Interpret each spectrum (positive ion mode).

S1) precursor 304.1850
304.184 = 54 C13H26N3O5+ precursor
302.182 = 15
299.172 = 20
283.156 = 16
235.103 = 14
233.146 = 16 C10H21N2O4+ loss of C3H5NO
233.119 = 10
207.082 = 15
203.138 = 12 C9H19N2O3+ loss of C4H7NO2
199.183 = 15
199.069 = 14
198.089 = 13
192.062 = 11 C5H10N3O5+ loss of C8H16
174.099 = 12
173.094 = 100
146.093 = 11
145.095 = 50 C6H13N2O2+ loss of C7H13NO3
140.102 = 11
132.101 = 26 C6H14NO2+ loss of C7H12N2O3
129.103 = 12 C6H13N2O+ loss of C7H13NO4
116.071 = 12 C5H10NO2+ loss of C8H16N2O3
110.071 = 13 C5H8N3+ loss of C8H18O5
Annotation: Likely formula C13H25N3O5 ([M+H]+, ion C13H26N3O5+). This scan alone may not settle the call. It comes off at 111 s.
Structure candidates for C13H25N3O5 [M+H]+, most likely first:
Thr-Ala-Leu, CC(C)CC(NC(=O)C(C)NC(=O)C(N)C(C)O)C(=O)O (11%)
Thr-Ala-Ile, CCC(C)C(NC(=O)C(C)NC(=O)C(N)C(C)O)C(=O)O (7%)
Ala-Thr-Leu, CC(C)CC(NC(=O)C(NC(=O)C(C)N)C(C)O)C(=O)O (3%)
none of these (79%)

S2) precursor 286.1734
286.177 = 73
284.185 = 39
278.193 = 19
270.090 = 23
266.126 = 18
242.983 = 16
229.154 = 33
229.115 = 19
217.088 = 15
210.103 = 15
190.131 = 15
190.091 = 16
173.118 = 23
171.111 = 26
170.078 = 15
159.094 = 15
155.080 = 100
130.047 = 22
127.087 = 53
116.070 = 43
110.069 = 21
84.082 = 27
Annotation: Composition C13H24N3O4+; not identified further. This scan alone may not settle the call. It comes off at 112 s.

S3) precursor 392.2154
392.216 = 100 C20H30N3O5+ precursor
344.717 = 7
282.141 = 8 C13H20N3O4+ loss of C7H10O
278.159 = 13
277.152 = 53 C15H21N2O3+ loss of C5H9NO2
261.116 = 9
260.125 = 36
249.159 = 52 C14H21N2O2+ loss of C6H9NO3
245.123 = 9
232.132 = 7 C14H18NO2+ loss of C6H12N2O3
230.140 = 11
215.142 = 7 C15H19O+ loss of C5H11N3O4
191.103 = 7 C7H15N2O4+
190.090 = 8
172.118 = 7
147.046 = 16
136.075 = 65 C8H10NO+
133.029 = 8 C8H5O2+
129.104 = 20
120.079 = 15 C8H10N+
116.068 = 11
86.098 = 9 C5H12N+
Annotation: Tentative composition C20H30N3O5+. This scan alone may not settle the call. It comes off at 121 s.
Structure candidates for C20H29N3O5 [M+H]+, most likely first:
Leu-Tyr-Pro, CC(C)CC(N)C(=O)NC(Cc1ccc(O)cc1)C(=O)N1CCCC1C(=O)O (9%)
Ile-Tyr-Pro, CCC(C)C(N)C(=O)NC(Cc1ccc(O)cc1)C(=O)N1CCCC1C(=O)O (7%)
Tyr-Ile-Pro, CCC(C)C(NC(=O)C(N)Cc1ccc(O)cc1)C(=O)N1CCCC1C(=O)O (6%)
Tyr-Leu-Pro, CC(C)CC(NC(=O)C(N)Cc1ccc(O)cc1)C(=O)N1CCCC1C(=O)O (5%)
none of these (73%)

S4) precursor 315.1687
315.166 = 100 C16H24N2NaO3+ precursor
313.182 = 31
313.142 = 41
305.158 = 27
268.149 = 21
267.140 = 32
223.106 = 26
221.135 = 62
220.128 = 53 C11H19NNaO2+ loss of C5H5NO
211.109 = 19
199.143 = 28
199.105 = 74
195.056 = 21
187.107 = 97
183.112 = 31
159.110 = 79 C7H15N2O2+ loss of C9H9NaO
132.101 = 23 C6H14NO2+ loss of C10H10NNaO
123.117 = 27 C9H15+ loss of C7H9N2NaO3
121.063 = 26
116.070 = 40 C5H10NO2+ loss of C11H14NNaO
102.092 = 62 C5H12NO+
86.097 = 41 C5H12N+
Annotation: Tentative composition C16H24N2NaO3+. This ion alone may not settle the call. It comes off at 125 s.

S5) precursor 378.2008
378.201 = 100 C19H28N3O5+ precursor
376.200 = 5
376.147 = 5
361.175 = 5 C19H25N2O5+ loss of NH3
280.132 = 4 C18H18NO2+ loss of CH10N2O3
279.132 = 36 C14H19N2O4+ loss of C5H9NO
264.139 = 7
263.138 = 63 C14H19N2O3+ loss of C5H9NO2
247.114 = 3
246.111 = 5 C14H16NO3+ loss of C5H12N2O2
235.143 = 10 C13H19N2O2+ loss of C6H9NO3
229.118 = 4 C10H17N2O4+ loss of C9H11NO
227.172 = 3
199.174 = 3
181.096 = 4 C9H13N2O2+ loss of C10H15NO3
159.078 = 3
150.055 = 5 C8H8NO2+
147.045 = 5
137.077 = 4
136.075 = 45 C8H10NO+
116.070 = 30 C5H10NO2+
100.077 = 5 C5H10NO+
Annotation: Tentatively Val-Tyr-Pro, CC(C)C(N)C(=O)NC(Cc1ccc(O)cc1)C(=O)N1CCCC1C(=O)O or a related isomer (C19H27N3O5, [M+H]+). It comes off at 115 s.
Structure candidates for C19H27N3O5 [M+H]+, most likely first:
Val-Tyr-Pro, CC(C)C(N)C(=O)NC(Cc1ccc(O)cc1)C(=O)N1CCCC1C(=O)O (13%)
NCCCCC(=O)NC(Cc1ccc(O)cc1)C(=O)N1CCCC1C(=O)O (in silico) (11%)
Tyr-Val-Pro, CC(C)C(NC(=O)C(N)Cc1ccc(O)cc1)C(=O)N1CCCC1C(=O)O (7%)
none of these (69%)

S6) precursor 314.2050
314.205 = 100 C15H28N3O4+ precursor
312.677 = 3
312.182 = 6
312.151 = 3
298.175 = 4 C14H24N3O4+ loss of CH4
296.120 = 4
268.197 = 15
266.197 = 4
230.158 = 4
229.148 = 9
227.083 = 5
215.137 = 17 C10H19N2O3+ loss of C5H9NO
197.127 = 6 C10H17N2O2+ loss of C5H11NO2
169.127 = 4
156.075 = 11 C6H10N3O2+ loss of C9H18O2
147.112 = 4 C6H15N2O2+ loss of C9H13NO2
129.070 = 3 C10H9+ loss of C5H19N3O4
116.070 = 10 C5H10NO2+ loss of C10H18N2O2
112.088 = 7
110.073 = 10
86.096 = 8 C5H12N+
84.044 = 3 C4H6NO+
Annotation: Likely formula C15H27N3O4 ([M+H]+, ion C15H28N3O4+). This scan alone may not settle the call. It comes off at 112 s.

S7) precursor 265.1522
265.153 = 100 C14H21N2O3+ precursor
263.138 = 11
254.119 = 10
252.819 = 6
252.122 = 6
246.091 = 11
234.122 = 6
220.079 = 11
206.121 = 8
199.100 = 6
177.102 = 8 C10H13N2O+ loss of C4H8O2
176.115 = 6
167.090 = 6
166.085 = 37 C9H12NO2+ loss of C5H9NO
159.061 = 9
157.072 = 6
127.084 = 6
121.085 = 19 C5H13O3+ loss of C9H8N2
120.080 = 27 C8H10N+ loss of C6H11NO3
118.084 = 6 C5H12NO2+ loss of C9H9NO
116.071 = 18 C5H10NO2+ loss of C9H11NO
102.098 = 7
Annotation: Likely formula C14H20N2O3 ([M+H]+, ion C14H21N2O3+). This scan alone may not settle the call. It comes off at 126 s.

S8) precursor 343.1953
343.196 = 100 C15H27N4O5+ precursor
341.186 = 13
335.161 = 15
327.175 = 22
326.173 = 18 C15H24N3O5+ loss of NH3
309.143 = 45
247.107 = 16 C13H15N2O3+ loss of C2H12N2O2
246.136 = 14
229.153 = 22 C11H21N2O3+ loss of C4H6N2O2
229.064 = 13
213.084 = 16 C9H13N2O4+ loss of C6H14N2O
201.162 = 12
197.128 = 14 C10H17N2O2+ loss of C5H10N2O3
185.091 = 17 C8H13N2O3+ loss of C7H14N2O2
183.147 = 13 C10H19N2O+ loss of C5H8N2O4
169.133 = 17 C9H17N2O+ loss of C6H10N2O4
155.077 = 13
151.007 = 12
118.079 = 13
116.069 = 24 C5H10NO2+
84.083 = 15
84.046 = 13 C4H6NO+
Annotation: Tentative composition C15H27N4O5+. This scan alone may not settle the call. It comes off at 116 s.
Structure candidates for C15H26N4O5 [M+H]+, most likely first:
Asn-Pro-Ile, CCC(C)C(NC(=O)C1CCCN1C(=O)C(N)CC(N)=O)C(=O)O (13%)
Asn-Pro-Leu, CC(C)CC(NC(=O)C1CCCN1C(=O)C(N)CC(N)=O)C(=O)O (3%)
none of these (84%)

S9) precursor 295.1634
295.165 = 43 C15H23N2O4+ precursor
293.158 = 8
285.176 = 10
276.115 = 9
248.123 = 10
231.108 = 7
223.107 = 9 C11H15N2O3+ loss of C4H8O
215.142 = 11
208.059 = 36 C10H10NO4+ loss of C5H13N
201.123 = 11 C9H17N2O3+ loss of C6H6O
182.079 = 30 C9H12NO3+ loss of C6H11NO
179.081 = 11 C9H11N2O2+ loss of C6H12O2
166.087 = 20 C9H12NO2+ loss of C6H11NO2
164.089 = 10
161.098 = 8
154.081 = 8
137.074 = 9
136.078 = 16
120.081 = 9 C8H10N+ loss of C7H13NO4
119.050 = 7 C8H7O+ loss of C7H16N2O3
116.069 = 7 C5H10NO2+ loss of C10H13NO2
86.097 = 100 C5H12N+
Annotation: Tentatively H-Tyr-Leu-OH, CC(C)CC(NC(=O)C(N)Cc1ccc(O)cc1)C(=O)O or a related isomer (C15H22N2O4, [M+H]+). Class: Carboxylic acids and derivatives. This scan alone may not settle the call. It comes off at 111 s.
Structure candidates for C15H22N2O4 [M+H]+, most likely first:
H-Leu-Tyr-OH, CC(C)CC(N)C(=O)NC(Cc1ccc(O)cc1)C(=O)O (26%)
H-Tyr-Leu-OH, CC(C)CC(NC(=O)C(N)Cc1ccc(O)cc1)C(=O)O (9%)
H-Tyr-Ile-OH, CCC(C)C(NC(=O)C(N)Cc1ccc(O)cc1)C(=O)O (6%)
CCCCC(NC(=O)C(N)Cc1ccc(O)cc1)C(=O)O (3%)
none of these (56%)

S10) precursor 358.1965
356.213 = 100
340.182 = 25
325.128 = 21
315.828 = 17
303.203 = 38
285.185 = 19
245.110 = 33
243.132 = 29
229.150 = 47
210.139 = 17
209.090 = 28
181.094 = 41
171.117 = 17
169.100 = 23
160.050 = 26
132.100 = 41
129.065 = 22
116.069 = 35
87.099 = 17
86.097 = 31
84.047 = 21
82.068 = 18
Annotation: Tentative composition C16H28N3O6+. This scan alone may not settle the call. It comes off at 117 s.

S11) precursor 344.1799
344.180 = 41 C15H26N3O6+ precursor
342.198 = 33
342.146 = 20
336.163 = 20
326.165 = 55
324.193 = 22
308.172 = 20
280.169 = 21
267.128 = 19
250.144 = 39 C14H20NO3+ loss of CH6N2O3
228.132 = 21 C10H18N3O3+ loss of C5H8O3
225.122 = 25 C11H17N2O3+ loss of C4H9NO3
215.139 = 28 C10H19N2O3+ loss of C5H7NO3
212.097 = 28
209.089 = 34 C10H13N2O3+ loss of C5H13NO3
201.157 = 31 C10H21N2O2+ loss of C5H5NO4
155.082 = 21 C7H11N2O2+ loss of C8H15NO4
137.061 = 50
118.084 = 27 C5H12NO2+
116.069 = 51 C5H10NO2+
86.098 = 100 C5H12N+
84.079 = 21 C5H10N+
Annotation: Tentative composition C15H26N3O6+. This scan alone may not settle the call. It comes off at 120 s.

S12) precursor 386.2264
386.226 = 100 C18H32N3O6+ precursor
384.212 = 18
384.150 = 4
384.125 = 4
369.205 = 5
361.048 = 7
353.167 = 4
351.178 = 4
340.221 = 17 C17H30N3O4+ loss of CH2O2
338.207 = 6 C17H28N3O4+ loss of CH4O2
272.157 = 7 C12H22N3O4+ loss of C6H10O2
266.113 = 4
234.077 = 4
210.116 = 3
167.088 = 5
164.071 = 5 C9H10NO2+
156.076 = 10 C6H10N3O2+
137.057 = 4 C3H9N2O4+
136.079 = 3
110.070 = 9 C5H8N3+
100.074 = 4 C5H10NO+
86.096 = 11 C5H12N+
Annotation: Tentative composition C18H32N3O6+. This scan alone may not settle the call. It comes off at 119 s.

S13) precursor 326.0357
326.038 = 100 C11H12N5O3S2+ precursor
324.164 = 13
308.024 = 20 C11H10N5O2S2+ loss of H2O
295.017 = 17
280.993 = 7
279.996 = 34 C9H6N5O2S2+ loss of C2H6O
279.026 = 9
265.003 = 6
263.998 = 8 C9H6N5OS2+ loss of C2H6O2
262.038 = 8 C10H8N5O2S+ loss of CH4OS
261.029 = 24
260.022 = 15 C10H6N5O2S+ loss of CH6OS
259.996 = 6
251.997 = 10 C8H6N5OS2+ loss of C3H6O2
251.139 = 6
246.046 = 9
234.977 = 6
233.038 = 28
232.025 = 7
166.086 = 16 C9H12NO2+ loss of C2N4OS2
165.101 = 6
116.070 = 8
Annotation: Likely Urothion, CSc1c(C(O)CO)sc2nc3nc(N)[nH]c(=O)c3nc12 (C11H11N5O3S2, [M+H]+). It comes off at 115 s.
Structure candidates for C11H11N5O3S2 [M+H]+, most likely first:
Urothion, CSc1c(C(O)CO)sc2nc3nc(N)[nH]c(=O)c3nc12 (74%)
none of these (26%)

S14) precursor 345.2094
343.193 = 33
327.199 = 35 C15H27N4O4+ loss of H2O
326.159 = 39
280.168 = 34
269.135 = 31
250.140 = 66
229.122 = 37
218.084 = 34
215.136 = 100 C10H19N2O3+ loss of C5H10N2O2
214.118 = 75 C9H16N3O3+ loss of C6H13NO2
213.091 = 48
203.081 = 62
201.115 = 39
186.120 = 84
169.096 = 31 C8H13N2O2+ loss of C7H16N2O3
141.101 = 37 C7H13N2O+
137.059 = 52 C8H9O2+
132.081 = 31 C9H10N+
127.086 = 33 C6H11N2O+
120.075 = 48 C3H10N3O2+
116.069 = 79
86.097 = 94 C5H12N+
Annotation: Likely formula C15H28N4O5 ([M+H]+, ion C15H29N4O5+). This scan alone may not settle the call. It comes off at 124 s.
Structure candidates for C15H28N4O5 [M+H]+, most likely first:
Asn-Val-Ile, CCC(C)C(NC(=O)C(NC(=O)C(N)CC(N)=O)C(C)C)C(=O)O (6%)
Val-Asn-Leu, CC(C)CC(NC(=O)C(CC(N)=O)NC(=O)C(N)C(C)C)C(=O)O (4%)
Asn-Val-Leu, CC(C)CC(NC(=O)C(NC(=O)C(N)CC(N)=O)C(C)C)C(=O)O (3%)
none of these (87%)

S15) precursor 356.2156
356.217 = 100 C17H30N3O5+ precursor
354.185 = 4
354.149 = 4
340.183 = 4 C16H26N3O5+ loss of CH4
310.211 = 21 C16H28N3O3+ loss of CH2O2
308.206 = 3
279.134 = 3 C14H19N2O4+ loss of C3H11NO
251.141 = 3
247.093 = 3
243.127 = 3
230.107 = 3
229.153 = 5 C11H21N2O3+ loss of C6H9NO2
213.123 = 3 C10H17N2O3+ loss of C7H13NO2
181.094 = 4 C9H13N2O2+ loss of C8H17NO3
156.077 = 9 C6H10N3O2+
148.058 = 4 C5H10NO4+
147.113 = 3 C6H15N2O2+
116.074 = 5
112.090 = 3
110.072 = 5 C5H8N3+
86.096 = 12 C5H12N+
84.081 = 4 C5H10N+
Annotation: Tentative composition C17H30N3O5+. This scan alone may not settle the call. It comes off at 119 s.

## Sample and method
Source: Mus musculus
Mass spectrometer: maXis
Method: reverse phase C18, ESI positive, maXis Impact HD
Extract: ethanol-water (9:1)
Health: FVB, NASH driven HCC
Treatment: high-fat diet
Material: feces
Time: 5 months
Strain: FVB
Antibiotics: none
Data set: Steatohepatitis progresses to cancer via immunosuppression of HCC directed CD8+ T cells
